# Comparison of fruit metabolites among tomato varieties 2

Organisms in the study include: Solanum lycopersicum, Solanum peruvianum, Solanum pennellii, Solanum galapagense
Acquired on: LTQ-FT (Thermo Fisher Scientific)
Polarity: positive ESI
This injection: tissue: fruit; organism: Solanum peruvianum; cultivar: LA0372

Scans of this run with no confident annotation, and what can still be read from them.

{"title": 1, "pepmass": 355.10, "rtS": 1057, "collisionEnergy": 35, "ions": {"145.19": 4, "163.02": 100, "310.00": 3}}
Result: Likely Chlorogenic Acid, O=C(C=Cc1ccc(O)c(O)c1)OC1CC(O)(C(=O)O)CC(O)C1O or a close isomer (C16H18O9, [M+H]+). This scan alone may not settle the call. (p = 0.81).
Possible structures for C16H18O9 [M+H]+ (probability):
- Chlorogenic Acid, O=C(C=Cc1ccc(O)c(O)c1)OC1CC(O)(C(=O)O)CC(O)C1O, p=0.43
- Cryptochlorogenic acid, O=C(C=Cc1ccc(O)c(O)c1)OC1C(O)CC(O)(C(=O)O)CC1O, p=0.10
- 1-Caffeoylquinic acid, O=C(C=Cc1ccc(O)c(O)c1)OC1(C(=O)O)CC(O)C(O)C(O)C1, p=0.08
- O=C(C=Cc1ccc(O)c(O)c1)OC1CC(O)C(C(=O)O)C(O)C1O, p=0.03
- O=C(C=Cc1ccc(O)c(O)c1)OC(=O)C1(O)CC(O)C(O)C(O)C1, p=0.03
- something else, p=0.33

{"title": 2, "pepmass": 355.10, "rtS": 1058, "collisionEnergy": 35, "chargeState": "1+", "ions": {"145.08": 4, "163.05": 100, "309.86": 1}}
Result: Composition C16H19O9+; not identified further. This scan alone may not settle the call.

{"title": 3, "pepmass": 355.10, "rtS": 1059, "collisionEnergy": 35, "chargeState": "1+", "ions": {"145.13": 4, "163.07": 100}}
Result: Composition C16H19O9+; not identified further. This scan alone may not settle the call.

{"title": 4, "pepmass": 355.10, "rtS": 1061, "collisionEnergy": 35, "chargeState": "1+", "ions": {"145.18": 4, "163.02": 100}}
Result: Composition C16H19O9+; not identified further. This scan alone may not settle the call.

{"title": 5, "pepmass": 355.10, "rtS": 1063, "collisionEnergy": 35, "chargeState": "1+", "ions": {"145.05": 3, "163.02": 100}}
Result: Likely Chlorogenic Acid, O=C(C=Cc1ccc(O)c(O)c1)OC1CC(O)(C(=O)O)CC(O)C1O or a close isomer (C16H18O9, [M+H]+). This scan alone may not settle the call. (p = 0.81).
Possible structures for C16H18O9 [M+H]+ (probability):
- Chlorogenic Acid, O=C(C=Cc1ccc(O)c(O)c1)OC1CC(O)(C(=O)O)CC(O)C1O, p=0.43
- Cryptochlorogenic acid, O=C(C=Cc1ccc(O)c(O)c1)OC1C(O)CC(O)(C(=O)O)CC1O, p=0.10
- 1-Caffeoylquinic acid, O=C(C=Cc1ccc(O)c(O)c1)OC1(C(=O)O)CC(O)C(O)C(O)C1, p=0.08
- O=C(C=Cc1ccc(O)c(O)c1)OC1CC(O)C(C(=O)O)C(O)C1O, p=0.03
- O=C(C=Cc1ccc(O)c(O)c1)OC(=O)C1(O)CC(O)C(O)C(O)C1, p=0.03
- something else, p=0.33

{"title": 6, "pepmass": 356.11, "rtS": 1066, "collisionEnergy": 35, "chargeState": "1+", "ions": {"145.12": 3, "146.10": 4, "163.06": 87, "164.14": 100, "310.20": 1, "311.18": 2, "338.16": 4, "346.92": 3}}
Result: Ion formula probably C16H19O9+. What was isolated is the M+1 isotope of that ion.

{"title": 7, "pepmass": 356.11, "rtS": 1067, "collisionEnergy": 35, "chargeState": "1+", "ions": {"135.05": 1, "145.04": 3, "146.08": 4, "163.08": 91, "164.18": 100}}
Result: Ion formula probably C16H19O9+. What was isolated is the M+1 isotope of that ion.

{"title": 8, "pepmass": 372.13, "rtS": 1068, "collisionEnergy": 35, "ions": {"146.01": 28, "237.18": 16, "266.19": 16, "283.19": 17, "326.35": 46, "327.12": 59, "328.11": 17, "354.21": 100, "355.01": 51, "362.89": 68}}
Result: Composition C16H22NO9+; not identified further. Another ion of the same compound would help confirm this.
